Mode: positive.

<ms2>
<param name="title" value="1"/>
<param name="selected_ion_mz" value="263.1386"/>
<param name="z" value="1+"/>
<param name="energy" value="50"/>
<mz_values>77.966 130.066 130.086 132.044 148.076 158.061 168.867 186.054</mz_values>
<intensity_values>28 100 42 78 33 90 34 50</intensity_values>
<assignment>"" "C9H8N+" "C6H12NO2+" "C8H6NO+" "C9H10NO+" "C10H8NO+" "" ""</assignment>
</ms2>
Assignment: Best ion formula, uncertain: C14H19N2O3+. Confidence 0.74. Observed at 247 s.
Candidates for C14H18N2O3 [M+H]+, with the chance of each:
C[N+](C)(C)C(Cc1c[nH]c2ccc(O)cc12)C(=O)[O-]: 7%
2-hydroxy-3-(1H-indol-4-yloxy)-N-propan-2-ylpropanamide, CC(C)NC(=O)C(O)COc1cccc2[nH]ccc12: 3%
something else: 90%

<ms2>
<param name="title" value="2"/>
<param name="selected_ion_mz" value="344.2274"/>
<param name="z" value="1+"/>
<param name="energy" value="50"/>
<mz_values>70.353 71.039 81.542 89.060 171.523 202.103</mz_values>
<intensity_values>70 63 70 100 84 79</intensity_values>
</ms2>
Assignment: [M+NH4]+ of C14H30O8; best candidate, uncertain: heptaethylene glycol, OCCOCCOCCOCCOCCOCCOCCO. Much of the strong signal is not assigned to this ion. Observed at 247 s.

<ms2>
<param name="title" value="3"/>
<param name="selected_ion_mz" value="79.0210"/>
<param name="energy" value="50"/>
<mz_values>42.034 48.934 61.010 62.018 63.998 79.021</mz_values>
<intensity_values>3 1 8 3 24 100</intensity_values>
<assignment>"" "" "C2H5S+ (loss of H2O)" "" "" "precursor"</assignment>
</ms2>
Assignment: C2H6OS, seen as [M+H]+; assigned to Dimethyl sulfoxide, C[S+](C)[O-]. Confidence 0.90. Observed at 248 s.
Candidates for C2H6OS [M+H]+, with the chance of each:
Dimethyl sulfoxide, C[S+](C)[O-]: 90%
something else: 10%

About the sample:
Organism or sample type: Homo sapiens (uninfected)
MS platform: Thermo Orbitrap Exploris 240
Material: red blood cells
Time: 12 h
Health: uninfected
Dose: 41 µM
Sample: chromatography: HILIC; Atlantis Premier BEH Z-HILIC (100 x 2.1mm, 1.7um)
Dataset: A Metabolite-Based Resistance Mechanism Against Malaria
